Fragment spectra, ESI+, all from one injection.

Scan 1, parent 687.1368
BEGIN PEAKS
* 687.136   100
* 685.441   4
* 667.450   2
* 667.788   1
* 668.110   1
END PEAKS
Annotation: Likely inorganic or metal-containing ion. This scan alone may not settle the call. RT = 693 s

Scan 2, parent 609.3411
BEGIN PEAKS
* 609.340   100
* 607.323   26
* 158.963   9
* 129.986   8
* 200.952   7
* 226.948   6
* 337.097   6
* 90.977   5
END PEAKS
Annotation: Tentative composition C34H50NaO8+. This scan alone may not settle the call. RT = 697 s

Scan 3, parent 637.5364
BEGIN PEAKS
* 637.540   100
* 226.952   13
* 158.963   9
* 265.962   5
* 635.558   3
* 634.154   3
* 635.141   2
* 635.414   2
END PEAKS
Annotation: Likely inorganic or metal-containing ion. This scan alone may not settle the call. RT = 710 s

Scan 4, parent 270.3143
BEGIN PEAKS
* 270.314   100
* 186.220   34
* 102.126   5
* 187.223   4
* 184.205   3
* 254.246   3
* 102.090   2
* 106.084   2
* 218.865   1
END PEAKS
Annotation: Composition C18H40N+; not identified further. This scan alone may not settle the call. RT = 731 s

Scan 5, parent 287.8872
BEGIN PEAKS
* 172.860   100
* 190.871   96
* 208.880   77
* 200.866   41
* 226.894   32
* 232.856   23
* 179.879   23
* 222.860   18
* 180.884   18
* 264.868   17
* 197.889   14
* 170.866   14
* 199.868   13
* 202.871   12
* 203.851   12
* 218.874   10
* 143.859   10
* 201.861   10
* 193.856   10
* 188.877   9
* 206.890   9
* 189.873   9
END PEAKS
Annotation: Likely inorganic or metal-containing ion. RT = 739 s

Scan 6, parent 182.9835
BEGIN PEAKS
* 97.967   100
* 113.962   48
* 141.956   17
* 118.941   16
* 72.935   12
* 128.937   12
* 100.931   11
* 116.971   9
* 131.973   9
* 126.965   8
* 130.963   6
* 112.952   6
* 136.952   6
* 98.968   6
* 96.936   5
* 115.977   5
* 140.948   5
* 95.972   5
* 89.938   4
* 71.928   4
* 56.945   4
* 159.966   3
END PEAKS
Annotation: Likely inorganic or metal-containing ion. RT = 741 s

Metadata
Organism: Homo sapiens
MS platform: maXis
Study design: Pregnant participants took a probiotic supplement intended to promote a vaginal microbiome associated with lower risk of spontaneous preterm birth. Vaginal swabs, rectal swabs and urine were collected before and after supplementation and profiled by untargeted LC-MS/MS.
Clinical group: pregnant
Material: rectal swab
Treatment: after probiotic supplement
Method: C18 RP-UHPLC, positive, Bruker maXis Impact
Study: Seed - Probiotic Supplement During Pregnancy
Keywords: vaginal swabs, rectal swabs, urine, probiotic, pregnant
